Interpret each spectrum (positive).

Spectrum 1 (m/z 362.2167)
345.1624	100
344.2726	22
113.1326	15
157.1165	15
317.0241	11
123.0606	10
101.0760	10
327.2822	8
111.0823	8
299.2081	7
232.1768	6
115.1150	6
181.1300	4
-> The ion is C17H32NO7+. This scan alone may not settle the call. Much of the strong signal is not assigned to this ion. Observed at 2.2 min.

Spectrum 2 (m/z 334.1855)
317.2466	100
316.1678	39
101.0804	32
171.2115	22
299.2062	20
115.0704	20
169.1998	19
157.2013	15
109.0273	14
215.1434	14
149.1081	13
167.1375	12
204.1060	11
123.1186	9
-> Ion formula probably C15H28NO7+. This scan alone may not settle the call. Observed at 2.3 min.

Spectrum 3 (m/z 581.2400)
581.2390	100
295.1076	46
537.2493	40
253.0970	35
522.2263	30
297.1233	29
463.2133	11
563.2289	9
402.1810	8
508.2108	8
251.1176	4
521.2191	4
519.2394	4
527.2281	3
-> Likely formula C33H32N4O6 ([M+H]+, ion C33H33N4O6+). Likely class: Tetrapyrroles and derivatives. Confidence 0.75. Observed at 2.4 min.
Peaks:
- m/z 251.1176 C16H15N2O+
- m/z 253.0970 C15H13N2O2+
- m/z 295.1076 C17H15N2O3+
- m/z 297.1233 C17H17N2O3+
- m/z 402.1810 C24H24N3O3+
- m/z 508.2108 C32H30NO5+
- m/z 519.2394 C32H31N4O3+
- m/z 521.2191 C31H29N4O4+
- m/z 527.2281 C30H31N4O5+
- m/z 537.2493 C32H33N4O4+
- m/z 563.2289 C33H31N4O5+
- m/z 581.2390 precursor

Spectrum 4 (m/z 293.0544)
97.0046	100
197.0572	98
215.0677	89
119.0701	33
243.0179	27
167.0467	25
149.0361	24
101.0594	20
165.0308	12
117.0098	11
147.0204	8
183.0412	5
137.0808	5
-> Likely inorganic or metal-containing ion. This scan alone may not settle the call. Confidence 0.78. Observed at 2.4 min.

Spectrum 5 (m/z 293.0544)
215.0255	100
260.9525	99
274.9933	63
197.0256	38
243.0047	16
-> Likely inorganic or metal-containing ion. This scan alone may not settle the call. Confidence 0.78. Observed at 2.4 min.

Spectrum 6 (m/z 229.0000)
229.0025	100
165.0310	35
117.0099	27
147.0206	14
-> Reads as calcium adduct ion (CaC5H7N3O5+). Confidence 0.56. Observed at 2.5 min.

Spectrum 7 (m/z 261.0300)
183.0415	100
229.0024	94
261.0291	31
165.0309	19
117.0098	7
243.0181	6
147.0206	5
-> Likely metal adduct ion. Confidence 0.72. Observed at 2.5 min.

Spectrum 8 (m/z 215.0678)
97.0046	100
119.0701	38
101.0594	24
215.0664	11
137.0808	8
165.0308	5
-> Ion formula probably C6H16O6P+. Likely class: Organic phosphonic acids and derivatives. Confidence 0.68. Observed at 2.5 min.
Peaks:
- m/z 97.0046 CH6O3P+
- m/z 101.0594 C5H9O2+
- m/z 119.0701 C5H11O3+
- m/z 165.0308 C5H10O4P+
- m/z 215.0664 precursor

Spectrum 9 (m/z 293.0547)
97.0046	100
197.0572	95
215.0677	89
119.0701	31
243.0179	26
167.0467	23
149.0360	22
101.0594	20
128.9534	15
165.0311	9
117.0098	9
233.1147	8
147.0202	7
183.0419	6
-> Likely inorganic or metal-containing ion. This scan alone may not settle the call. Confidence 0.78. Observed at 2.6 min.

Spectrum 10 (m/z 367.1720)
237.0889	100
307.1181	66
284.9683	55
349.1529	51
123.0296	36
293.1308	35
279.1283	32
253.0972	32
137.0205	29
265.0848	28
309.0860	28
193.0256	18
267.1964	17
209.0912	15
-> Ion formula probably C17H28NaO7+. This scan alone may not settle the call. Observed at 2.7 min.

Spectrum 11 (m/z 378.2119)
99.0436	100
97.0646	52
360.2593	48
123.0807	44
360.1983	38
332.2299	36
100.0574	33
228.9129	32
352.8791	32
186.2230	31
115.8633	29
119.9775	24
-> Ion formula probably C17H32NO8+. This ion alone may not settle the call. Observed at 2.8 min.

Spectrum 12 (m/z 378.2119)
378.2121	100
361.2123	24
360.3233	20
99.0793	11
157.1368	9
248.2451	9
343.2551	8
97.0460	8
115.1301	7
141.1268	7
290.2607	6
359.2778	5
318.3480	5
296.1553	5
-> Ion formula probably C17H32NO8+. This ion alone may not settle the call. Observed at 2.8 min.

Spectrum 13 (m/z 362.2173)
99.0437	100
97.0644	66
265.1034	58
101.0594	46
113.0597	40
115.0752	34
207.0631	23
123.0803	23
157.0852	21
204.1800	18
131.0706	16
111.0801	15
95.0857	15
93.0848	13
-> Likely formula C17H28O7 ([M+NH4]+, ion C17H32NO7+). Confidence 0.76. Observed at 2.8 min.
Peaks:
- m/z 95.0857 C7H11+
- m/z 97.0644 C6H9O+
- m/z 99.0437 C5H7O2+
- m/z 101.0594 C5H9O2+
- m/z 111.0801 C7H11O+
- m/z 113.0597 C6H9O2+
- m/z 115.0752 C6H11O2+
- m/z 123.0803 C8H11O+
- m/z 131.0706 C6H11O3+
- m/z 157.0852 C8H13O3+

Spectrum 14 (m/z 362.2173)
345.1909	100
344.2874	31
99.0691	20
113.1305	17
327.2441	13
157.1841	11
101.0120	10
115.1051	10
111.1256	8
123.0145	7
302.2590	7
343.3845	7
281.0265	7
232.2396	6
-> Likely formula C17H28O7 ([M+NH4]+, ion C17H32NO7+). This scan alone may not settle the call. Confidence 0.75. Observed at 2.9 min.
Peaks:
- m/z 345.1909 C17H29O7+

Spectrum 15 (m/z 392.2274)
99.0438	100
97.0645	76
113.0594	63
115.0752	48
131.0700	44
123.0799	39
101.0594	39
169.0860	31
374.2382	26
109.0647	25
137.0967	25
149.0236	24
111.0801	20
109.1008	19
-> Ion formula probably C18H34NO8+. Confidence 0.64. Observed at 2.9 min.
Peaks:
- m/z 97.0645 C6H9O+
- m/z 99.0438 C5H7O2+
- m/z 101.0594 C5H9O2+
- m/z 109.0647 C7H9O+
- m/z 109.1008 C8H13+
- m/z 111.0801 C7H11O+
- m/z 113.0594 C6H9O2+
- m/z 115.0752 C6H11O2+
- m/z 123.0799 C8H11O+
- m/z 131.0700 C6H11O3+
- m/z 137.0967 C9H13O+
- m/z 149.0236 C8H5O3+
- m/z 169.0860 C9H13O3+

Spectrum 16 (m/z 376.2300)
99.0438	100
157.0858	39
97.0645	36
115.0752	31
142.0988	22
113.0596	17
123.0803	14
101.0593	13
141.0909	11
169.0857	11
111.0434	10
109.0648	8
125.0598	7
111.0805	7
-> Ion formula probably C18H34NO7+. This ion alone may not settle the call. Confidence 0.64. Observed at 2.9 min.
Peaks:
- m/z 97.0645 C6H9O+
- m/z 99.0438 C5H7O2+
- m/z 101.0593 C5H9O2+
- m/z 109.0648 C7H9O+
- m/z 111.0434 C6H7O2+
- m/z 111.0805 C7H11O+
- m/z 113.0596 C6H9O2+
- m/z 115.0752 C6H11O2+
- m/z 123.0803 C8H11O+
- m/z 125.0598 C7H9O2+
- m/z 141.0909 C8H13O2+
- m/z 157.0858 C8H13O3+
- m/z 169.0857 C9H13O3+

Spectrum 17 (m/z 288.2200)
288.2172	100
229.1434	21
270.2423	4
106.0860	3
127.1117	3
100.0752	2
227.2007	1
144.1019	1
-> Formula: undetermined. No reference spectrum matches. Observed at 3.0 min.

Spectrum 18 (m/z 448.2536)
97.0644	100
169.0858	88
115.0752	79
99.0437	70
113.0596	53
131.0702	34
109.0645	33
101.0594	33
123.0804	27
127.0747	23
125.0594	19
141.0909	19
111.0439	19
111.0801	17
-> Ion formula probably C21H38NO9+. Confidence 0.59. Observed at 3.0 min.
Peaks:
- m/z 97.0644 C6H9O+
- m/z 99.0437 C5H7O2+
- m/z 101.0594 C5H9O2+
- m/z 109.0645 C7H9O+
- m/z 111.0439 C6H7O2+
- m/z 111.0801 C7H11O+
- m/z 113.0596 C6H9O2+
- m/z 115.0752 C6H11O2+
- m/z 123.0804 C8H11O+
- m/z 125.0594 C7H9O2+
- m/z 127.0747 C7H11O2+
- m/z 131.0702 C6H11O3+
- m/z 141.0909 C8H13O2+
- m/z 169.0858 C9H13O3+

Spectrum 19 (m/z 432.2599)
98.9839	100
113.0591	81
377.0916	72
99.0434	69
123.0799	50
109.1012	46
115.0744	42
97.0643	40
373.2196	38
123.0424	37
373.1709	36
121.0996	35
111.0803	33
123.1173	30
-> Small ions: 123.1173 C9H15+, 111.0803 C7H11O+, 109.1012 C8H13+. Formula: undetermined. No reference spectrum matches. Observed at 3.0 min.

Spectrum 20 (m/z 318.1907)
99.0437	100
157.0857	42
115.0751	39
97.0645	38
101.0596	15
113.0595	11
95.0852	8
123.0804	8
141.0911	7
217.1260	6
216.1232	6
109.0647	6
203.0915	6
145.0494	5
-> Likely formula C15H24O6 ([M+NH4]+, ion C15H28NO6+). Confidence 0.87. Observed at 3.1 min.
Peaks:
- m/z 95.0852 C7H11+
- m/z 97.0645 C6H9O+
- m/z 99.0437 C5H7O2+
- m/z 101.0596 C5H9O2+
- m/z 109.0647 C7H9O+
- m/z 113.0595 C6H9O2+
- m/z 115.0751 C6H11O2+
- m/z 123.0804 C8H11O+
- m/z 141.0911 C8H13O2+
- m/z 145.0494 C6H9O4+
- m/z 157.0857 C8H13O3+
- m/z 203.0915 C9H15O5+
- m/z 216.1232 C10H18NO4+
Ranked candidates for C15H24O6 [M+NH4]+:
- CC=COC1C(C2COC(C)(C)O2)OC2OC(C)(C)OC21 (0.11)
- other (0.89)

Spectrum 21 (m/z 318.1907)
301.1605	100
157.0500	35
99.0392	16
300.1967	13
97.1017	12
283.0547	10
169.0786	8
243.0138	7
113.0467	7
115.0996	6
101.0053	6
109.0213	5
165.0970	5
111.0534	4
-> The ion is C15H28NO6+. This scan alone may not settle the call. Observed at 3.1 min.

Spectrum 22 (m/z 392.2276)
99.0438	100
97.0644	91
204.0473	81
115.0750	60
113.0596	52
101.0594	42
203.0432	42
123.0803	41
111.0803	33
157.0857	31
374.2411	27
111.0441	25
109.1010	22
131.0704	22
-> Ion formula probably C19H30N5O4+. This scan alone may not settle the call. Confidence 0.66. Observed at 3.1 min.
Peaks:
- m/z 97.0644 C6H9O+
- m/z 99.0438 C5H7O2+
- m/z 101.0594 C5H9O2+
- m/z 109.1010 C8H13+
- m/z 111.0441 C6H7O2+
- m/z 111.0803 C7H11O+
- m/z 113.0596 C6H9O2+
- m/z 115.0750 C6H11O2+
- m/z 123.0803 C8H11O+
- m/z 131.0704 C6H11O3+
- m/z 157.0857 C8H13O3+
- m/z 203.0432 C8H5N5O2+•

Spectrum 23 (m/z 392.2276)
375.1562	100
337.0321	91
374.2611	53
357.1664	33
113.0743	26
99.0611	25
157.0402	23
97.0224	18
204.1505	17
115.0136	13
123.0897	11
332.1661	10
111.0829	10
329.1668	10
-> Ion formula probably C19H30N5O4+. This scan alone may not settle the call. Much of the strong signal is not assigned to this ion. Observed at 3.1 min.

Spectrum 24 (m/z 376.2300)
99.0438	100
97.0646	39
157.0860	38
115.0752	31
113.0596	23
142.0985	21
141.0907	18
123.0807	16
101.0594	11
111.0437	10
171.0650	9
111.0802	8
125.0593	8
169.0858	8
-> Ion formula probably C18H34NO7+. This scan alone may not settle the call. Confidence 0.56. Observed at 3.1 min.
Peaks:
- m/z 97.0646 C6H9O+
- m/z 99.0438 C5H7O2+
- m/z 101.0594 C5H9O2+
- m/z 111.0437 C6H7O2+
- m/z 111.0802 C7H11O+
- m/z 113.0596 C6H9O2+
- m/z 115.0752 C6H11O2+
- m/z 123.0807 C8H11O+
- m/z 125.0593 C7H9O2+
- m/z 141.0907 C8H13O2+
- m/z 157.0860 C8H13O3+
- m/z 169.0858 C9H13O3+
- m/z 171.0650 C8H11O4+

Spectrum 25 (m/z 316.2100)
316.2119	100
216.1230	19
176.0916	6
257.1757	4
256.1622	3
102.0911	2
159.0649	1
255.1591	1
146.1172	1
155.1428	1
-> Likely formula C16H29NO5 ([M+H]+, ion C16H30NO5+). Confidence 0.77. Observed at 3.2 min.
Peaks:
- m/z 102.0911 C5H12NO+
- m/z 146.1172 C7H16NO2+
- m/z 155.1428 C10H19O+
- m/z 159.0649 C7H11O4+
- m/z 176.0916 C7H14NO4+
- m/z 216.1230 C10H18NO4+
- m/z 255.1591 C14H23O4+
- m/z 257.1757 C14H25O4+
- m/z 316.2119 precursor
Ranked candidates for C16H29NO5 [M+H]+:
- COC(=O)CCC(=O)OCCN1C(C)(C)CC(O)CC1(C)C (0.37)
- C=C(CC(=O)OC)OOCCN1C(C)(C)CC(O)CC1(C)C (0.17)
- other (0.46)

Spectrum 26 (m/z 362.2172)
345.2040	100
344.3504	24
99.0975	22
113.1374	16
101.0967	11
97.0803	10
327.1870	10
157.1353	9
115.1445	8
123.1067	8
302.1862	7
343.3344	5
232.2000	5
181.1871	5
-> Ion formula probably C17H32NO7+. This scan alone may not settle the call. Much of the strong signal is not assigned to this ion. Observed at 3.2 min.

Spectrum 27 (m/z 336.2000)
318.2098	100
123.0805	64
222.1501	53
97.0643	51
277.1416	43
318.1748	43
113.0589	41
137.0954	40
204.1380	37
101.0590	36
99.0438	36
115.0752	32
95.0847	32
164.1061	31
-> Ion formula probably C15H30NO7+. This ion alone may not settle the call. Confidence 0.65. Observed at 3.2 min.
Peaks:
- m/z 95.0847 C7H11+
- m/z 97.0643 C6H9O+
- m/z 99.0438 C5H7O2+
- m/z 101.0590 C5H9O2+
- m/z 113.0589 C6H9O2+
- m/z 115.0752 C6H11O2+
- m/z 123.0805 C8H11O+
- m/z 137.0954 C9H13O+
- m/z 164.1061 C10H14NO+
- m/z 204.1380 C13H18NO+

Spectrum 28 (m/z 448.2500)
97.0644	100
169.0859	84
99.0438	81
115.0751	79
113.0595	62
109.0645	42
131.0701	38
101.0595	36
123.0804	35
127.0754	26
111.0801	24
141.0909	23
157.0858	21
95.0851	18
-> Ion formula probably C21H38NO9+. Confidence 0.59. Observed at 3.2 min.
Peaks:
- m/z 95.0851 C7H11+
- m/z 97.0644 C6H9O+
- m/z 99.0438 C5H7O2+
- m/z 101.0595 C5H9O2+
- m/z 109.0645 C7H9O+
- m/z 111.0801 C7H11O+
- m/z 113.0595 C6H9O2+
- m/z 115.0751 C6H11O2+
- m/z 123.0804 C8H11O+
- m/z 127.0754 C7H11O2+
- m/z 131.0701 C6H11O3+
- m/z 141.0909 C8H13O2+
- m/z 157.0858 C8H13O3+
- m/z 169.0859 C9H13O3+

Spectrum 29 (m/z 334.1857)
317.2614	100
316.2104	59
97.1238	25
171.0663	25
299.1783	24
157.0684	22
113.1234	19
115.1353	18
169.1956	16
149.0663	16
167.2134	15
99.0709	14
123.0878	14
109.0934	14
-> Ion formula probably C15H28NO7+. This scan alone may not settle the call. Much of the strong signal is not assigned to this ion. Observed at 3.3 min.

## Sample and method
Mass spectrometer: LTQ Velos ETD
Preparation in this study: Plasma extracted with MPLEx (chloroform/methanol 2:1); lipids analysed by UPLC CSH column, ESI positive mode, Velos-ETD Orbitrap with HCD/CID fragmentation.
Sample: method: LC-MS/MS lipidomics, positive mode; run type: pooled QC
Title: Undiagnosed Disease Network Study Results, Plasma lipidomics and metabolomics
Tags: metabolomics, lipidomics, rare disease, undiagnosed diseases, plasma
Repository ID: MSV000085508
